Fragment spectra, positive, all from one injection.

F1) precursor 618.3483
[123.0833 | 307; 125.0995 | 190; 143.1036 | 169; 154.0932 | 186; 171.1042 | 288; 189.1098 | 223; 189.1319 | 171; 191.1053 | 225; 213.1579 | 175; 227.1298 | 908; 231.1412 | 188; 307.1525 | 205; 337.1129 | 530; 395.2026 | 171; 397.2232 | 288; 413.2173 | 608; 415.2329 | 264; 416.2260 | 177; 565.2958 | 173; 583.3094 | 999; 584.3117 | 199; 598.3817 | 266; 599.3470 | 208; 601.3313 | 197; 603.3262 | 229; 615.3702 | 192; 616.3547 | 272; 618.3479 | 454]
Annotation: Neutral losses: H2O + NH3 to 583.3094. No confident formula. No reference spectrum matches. Elutes at 312 s.

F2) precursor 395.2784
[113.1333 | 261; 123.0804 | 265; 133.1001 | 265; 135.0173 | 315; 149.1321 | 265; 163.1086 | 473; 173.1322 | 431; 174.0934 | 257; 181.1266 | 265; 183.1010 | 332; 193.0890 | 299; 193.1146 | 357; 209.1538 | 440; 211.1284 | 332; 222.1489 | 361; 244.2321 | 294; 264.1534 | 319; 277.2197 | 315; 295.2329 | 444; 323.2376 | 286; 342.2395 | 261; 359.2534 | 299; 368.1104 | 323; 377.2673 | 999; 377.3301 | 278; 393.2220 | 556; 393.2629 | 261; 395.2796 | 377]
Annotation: Neutral losses: H2O to 377.2673. Best ion formula, uncertain: C23H39O5+. A better scan would help confirm this. Some main peaks are unassigned, so the spectrum may be mixed. Elutes at 276 s.

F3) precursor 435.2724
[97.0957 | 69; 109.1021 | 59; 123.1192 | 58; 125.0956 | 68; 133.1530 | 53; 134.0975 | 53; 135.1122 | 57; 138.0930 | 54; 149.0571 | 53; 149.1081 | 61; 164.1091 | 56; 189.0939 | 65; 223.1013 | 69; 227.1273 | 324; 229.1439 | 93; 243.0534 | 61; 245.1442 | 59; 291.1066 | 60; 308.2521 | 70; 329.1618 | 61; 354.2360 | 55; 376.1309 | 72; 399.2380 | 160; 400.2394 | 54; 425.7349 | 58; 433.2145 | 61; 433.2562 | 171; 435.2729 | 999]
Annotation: Fragments with one fitting formula: 135.1122 C5H15N2O2+, 134.0975 C9H12N+, 109.1021 C8H13+. No confident formula. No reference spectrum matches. Elutes at 284 s.

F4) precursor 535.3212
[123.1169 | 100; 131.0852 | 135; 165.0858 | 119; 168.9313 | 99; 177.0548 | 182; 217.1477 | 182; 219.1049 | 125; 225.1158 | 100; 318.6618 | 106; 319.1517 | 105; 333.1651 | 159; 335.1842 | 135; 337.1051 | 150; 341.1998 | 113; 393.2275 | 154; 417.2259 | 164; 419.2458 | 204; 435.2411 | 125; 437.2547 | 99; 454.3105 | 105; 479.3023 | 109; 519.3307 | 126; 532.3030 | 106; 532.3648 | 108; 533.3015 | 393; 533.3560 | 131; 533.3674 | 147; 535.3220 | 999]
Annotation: Fragments with one fitting formula: 131.0852 C10H11+, 123.1169 C9H15+. No confident formula. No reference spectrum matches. Elutes at 287 s.

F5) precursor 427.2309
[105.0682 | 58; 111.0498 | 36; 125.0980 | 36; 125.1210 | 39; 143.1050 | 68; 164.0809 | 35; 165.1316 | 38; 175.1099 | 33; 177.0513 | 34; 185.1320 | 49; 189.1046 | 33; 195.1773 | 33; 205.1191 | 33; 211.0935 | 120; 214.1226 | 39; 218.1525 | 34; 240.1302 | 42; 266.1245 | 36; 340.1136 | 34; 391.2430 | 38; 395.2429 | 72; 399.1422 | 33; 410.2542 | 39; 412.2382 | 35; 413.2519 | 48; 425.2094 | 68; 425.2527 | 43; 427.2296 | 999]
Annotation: Ion formula C20H36NaO8+; adduct and structure open. This ion alone may not settle the call. Elutes at 253 s.

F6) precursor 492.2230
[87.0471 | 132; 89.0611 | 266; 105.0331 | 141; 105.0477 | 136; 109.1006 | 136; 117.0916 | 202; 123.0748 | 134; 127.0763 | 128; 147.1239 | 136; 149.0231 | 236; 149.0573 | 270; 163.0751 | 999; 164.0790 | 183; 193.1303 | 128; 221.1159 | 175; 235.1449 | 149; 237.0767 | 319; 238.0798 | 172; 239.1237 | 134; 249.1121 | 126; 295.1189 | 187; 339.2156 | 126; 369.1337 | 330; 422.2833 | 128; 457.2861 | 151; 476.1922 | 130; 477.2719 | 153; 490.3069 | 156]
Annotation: C25H34NO9+; most likely C25H30O9 as [M+NH4]+. No structure assigned. A better scan would help confirm this. Elutes at 313 s.

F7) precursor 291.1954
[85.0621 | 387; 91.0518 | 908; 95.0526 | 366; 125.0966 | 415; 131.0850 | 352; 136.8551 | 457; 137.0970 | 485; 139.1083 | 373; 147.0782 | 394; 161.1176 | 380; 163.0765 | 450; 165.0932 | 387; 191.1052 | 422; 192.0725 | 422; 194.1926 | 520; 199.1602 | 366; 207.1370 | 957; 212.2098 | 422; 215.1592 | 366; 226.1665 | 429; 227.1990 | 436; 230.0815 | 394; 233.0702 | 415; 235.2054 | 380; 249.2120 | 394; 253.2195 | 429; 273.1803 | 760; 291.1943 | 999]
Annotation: Fragment formulas: 207.1370 C13H19O2+, 137.0970 C9H13O+. Best ion formula, uncertain: C18H27O3+. Some main peaks are unassigned, so the spectrum may be mixed. Elutes at 319 s.

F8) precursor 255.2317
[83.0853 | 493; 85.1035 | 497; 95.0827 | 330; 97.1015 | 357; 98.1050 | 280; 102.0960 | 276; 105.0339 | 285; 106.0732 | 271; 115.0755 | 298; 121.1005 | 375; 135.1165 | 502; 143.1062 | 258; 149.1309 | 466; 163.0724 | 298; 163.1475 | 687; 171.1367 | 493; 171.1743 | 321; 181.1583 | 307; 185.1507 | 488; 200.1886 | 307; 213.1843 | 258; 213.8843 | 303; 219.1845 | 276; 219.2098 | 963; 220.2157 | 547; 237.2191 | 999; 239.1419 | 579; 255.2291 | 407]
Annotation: Neutral losses: 2 H2O to 219.2098, C3H6 to 213.1843. Fragment formulas: 219.2098 C16H27+, 171.1743 C11H23O+, 135.1165 C10H15+, 121.1005 C9H13+, 97.1015 C7H13+, 83.0853 C6H11+. Ion formula C16H31O2+; adduct and structure open. Elutes at 434 s.

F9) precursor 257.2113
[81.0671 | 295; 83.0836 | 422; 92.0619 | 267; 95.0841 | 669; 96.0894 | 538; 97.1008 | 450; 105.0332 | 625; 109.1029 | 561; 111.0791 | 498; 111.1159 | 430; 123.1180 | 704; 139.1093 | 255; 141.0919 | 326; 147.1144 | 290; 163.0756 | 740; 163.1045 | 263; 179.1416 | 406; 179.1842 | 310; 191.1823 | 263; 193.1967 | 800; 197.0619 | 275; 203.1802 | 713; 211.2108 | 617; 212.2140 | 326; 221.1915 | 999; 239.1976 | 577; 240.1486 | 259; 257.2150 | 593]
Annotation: Neutral losses: 3 H2O to 203.1802. Fragments with one fitting formula: 141.0919 C8H13O2+, 111.1159 C8H15+, 97.1008 C7H13+. No confident formula. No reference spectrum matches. Elutes at 341 s.

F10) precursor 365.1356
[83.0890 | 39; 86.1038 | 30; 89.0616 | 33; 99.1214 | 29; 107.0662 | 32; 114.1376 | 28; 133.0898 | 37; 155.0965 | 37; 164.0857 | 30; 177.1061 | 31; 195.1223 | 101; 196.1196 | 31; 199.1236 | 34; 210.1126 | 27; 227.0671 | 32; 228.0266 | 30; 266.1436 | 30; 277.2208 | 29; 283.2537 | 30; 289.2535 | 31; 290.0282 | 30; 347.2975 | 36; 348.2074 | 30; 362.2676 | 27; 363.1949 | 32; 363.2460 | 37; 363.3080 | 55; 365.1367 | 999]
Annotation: Ion formula C20H22NaO5+; adduct and structure open. This ion alone may not settle the call. Elutes at 392 s.

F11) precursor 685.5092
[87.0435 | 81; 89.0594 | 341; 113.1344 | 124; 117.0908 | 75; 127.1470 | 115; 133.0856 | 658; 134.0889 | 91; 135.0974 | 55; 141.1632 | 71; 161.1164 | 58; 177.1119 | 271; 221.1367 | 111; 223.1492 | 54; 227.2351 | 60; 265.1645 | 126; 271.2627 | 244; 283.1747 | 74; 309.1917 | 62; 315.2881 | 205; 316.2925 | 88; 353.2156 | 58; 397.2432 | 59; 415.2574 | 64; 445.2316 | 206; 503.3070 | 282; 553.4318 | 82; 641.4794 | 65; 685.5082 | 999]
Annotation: Fragment formulas: 503.3070 C22H47O12+, 133.0856 C6H13O3+, 89.0594 C4H9O2+. Best ion formula, uncertain: C35H73O12+. Elutes at 410 s.
Structure candidates for C35H72O12 [M+H]+, most likely first: CCCCCCCCCCCCCOCCOCCOCCOCCOCCOCCOCCOCCOCCOCCOCCO, p=41% | something else, p=59%

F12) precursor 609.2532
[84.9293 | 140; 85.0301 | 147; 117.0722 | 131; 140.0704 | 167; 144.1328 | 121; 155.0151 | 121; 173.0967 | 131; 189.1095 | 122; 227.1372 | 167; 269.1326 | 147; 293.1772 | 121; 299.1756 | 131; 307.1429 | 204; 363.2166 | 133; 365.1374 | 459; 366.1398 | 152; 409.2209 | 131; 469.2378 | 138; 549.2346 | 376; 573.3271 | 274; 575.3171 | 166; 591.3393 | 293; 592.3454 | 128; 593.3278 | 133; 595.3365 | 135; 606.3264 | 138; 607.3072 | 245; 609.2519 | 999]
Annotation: Best ion formula, uncertain: C28H42NaO13+. A better scan would help confirm this. Elutes at 290 s.

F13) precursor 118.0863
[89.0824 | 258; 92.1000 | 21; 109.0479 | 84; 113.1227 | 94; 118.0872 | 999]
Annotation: Best ion formula, uncertain: C5H12NO2+. A better scan would help confirm this. Elutes at 315 s.

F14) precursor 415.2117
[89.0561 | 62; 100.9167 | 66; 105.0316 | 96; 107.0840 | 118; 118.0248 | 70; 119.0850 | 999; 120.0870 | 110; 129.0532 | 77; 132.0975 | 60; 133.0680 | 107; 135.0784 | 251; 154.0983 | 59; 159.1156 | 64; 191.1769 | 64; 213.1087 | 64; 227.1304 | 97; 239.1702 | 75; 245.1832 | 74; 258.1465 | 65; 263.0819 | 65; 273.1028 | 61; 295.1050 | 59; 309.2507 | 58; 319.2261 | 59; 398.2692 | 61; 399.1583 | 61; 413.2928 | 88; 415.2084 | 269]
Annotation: C24H31O6+; most likely C24H30O6 as [M+H]+. No structure assigned. Elutes at 317 s.

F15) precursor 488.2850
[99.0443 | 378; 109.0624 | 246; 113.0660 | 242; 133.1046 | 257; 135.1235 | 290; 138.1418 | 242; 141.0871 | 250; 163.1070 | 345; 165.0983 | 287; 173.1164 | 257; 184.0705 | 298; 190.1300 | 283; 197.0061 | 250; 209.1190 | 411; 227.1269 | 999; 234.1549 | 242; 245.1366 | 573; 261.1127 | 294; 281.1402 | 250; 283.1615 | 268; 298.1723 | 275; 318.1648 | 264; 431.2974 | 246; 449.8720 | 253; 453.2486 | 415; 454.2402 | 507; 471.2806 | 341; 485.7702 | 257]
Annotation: Neutral losses: H2O + NH3 to 453.2486. Fragments with one fitting formula: 163.1070 C6H15N2O3+, 99.0443 C5H7O2+. No confident formula. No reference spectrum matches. Elutes at 291 s.

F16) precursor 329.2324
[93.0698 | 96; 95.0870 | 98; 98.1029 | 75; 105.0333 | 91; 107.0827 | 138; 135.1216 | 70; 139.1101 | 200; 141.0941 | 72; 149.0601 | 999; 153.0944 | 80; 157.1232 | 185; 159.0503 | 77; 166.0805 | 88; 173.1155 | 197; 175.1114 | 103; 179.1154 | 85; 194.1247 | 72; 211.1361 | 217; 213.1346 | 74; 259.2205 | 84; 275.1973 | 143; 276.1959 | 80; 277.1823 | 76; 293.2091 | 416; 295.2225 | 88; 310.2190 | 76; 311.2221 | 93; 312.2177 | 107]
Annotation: Ion formula C18H33O5+; adduct and structure open. A better scan would help confirm this. Elutes at 270 s.

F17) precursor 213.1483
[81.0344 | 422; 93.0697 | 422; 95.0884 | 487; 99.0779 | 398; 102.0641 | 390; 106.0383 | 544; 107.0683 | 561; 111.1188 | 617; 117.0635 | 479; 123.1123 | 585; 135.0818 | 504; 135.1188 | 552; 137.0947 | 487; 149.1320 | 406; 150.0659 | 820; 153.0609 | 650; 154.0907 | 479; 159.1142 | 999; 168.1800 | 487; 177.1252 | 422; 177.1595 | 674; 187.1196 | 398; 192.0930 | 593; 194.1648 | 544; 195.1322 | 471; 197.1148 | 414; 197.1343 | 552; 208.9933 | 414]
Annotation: Neutral losses: CH2O2 + H2O to 149.1320. Main product ions: 93.0697 C7H9+, 81.0344 C5H5O+. Best ion formula, uncertain: C12H21O3+. Some main peaks are unassigned, so the spectrum may be mixed. Elutes at 322 s.

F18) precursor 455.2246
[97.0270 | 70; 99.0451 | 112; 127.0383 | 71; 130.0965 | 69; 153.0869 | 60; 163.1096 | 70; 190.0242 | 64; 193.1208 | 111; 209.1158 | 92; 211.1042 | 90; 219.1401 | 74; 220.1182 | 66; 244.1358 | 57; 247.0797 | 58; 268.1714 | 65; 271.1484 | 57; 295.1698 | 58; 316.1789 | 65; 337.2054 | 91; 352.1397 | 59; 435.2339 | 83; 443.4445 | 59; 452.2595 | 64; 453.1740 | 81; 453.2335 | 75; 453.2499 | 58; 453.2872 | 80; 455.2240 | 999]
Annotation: Best ion formula, uncertain: C21H36NaO9+. This ion alone may not settle the call. Elutes at 269 s.

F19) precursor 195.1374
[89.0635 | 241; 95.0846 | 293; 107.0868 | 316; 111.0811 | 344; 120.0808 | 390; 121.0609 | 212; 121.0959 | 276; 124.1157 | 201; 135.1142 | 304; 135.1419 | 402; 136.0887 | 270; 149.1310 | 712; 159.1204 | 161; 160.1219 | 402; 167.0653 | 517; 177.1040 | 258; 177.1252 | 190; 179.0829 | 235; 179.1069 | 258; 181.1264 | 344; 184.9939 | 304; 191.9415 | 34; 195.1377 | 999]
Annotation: Neutral losses: CH2O2 to 149.1310. Fragments with one fitting formula: 120.0808 C8H10N+, 111.0811 C7H11O+. Often a marker: 120.0808 (phenylalanine immonium); isomers are possible. No confident formula. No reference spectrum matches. Elutes at 321 s.

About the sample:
Species: Homo sapiens
Acquired on: maXis
Preparation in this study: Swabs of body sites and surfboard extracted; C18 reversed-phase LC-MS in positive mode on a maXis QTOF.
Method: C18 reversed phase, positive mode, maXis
Material: skin swab: Nose
Study: Surferbiome Ireland
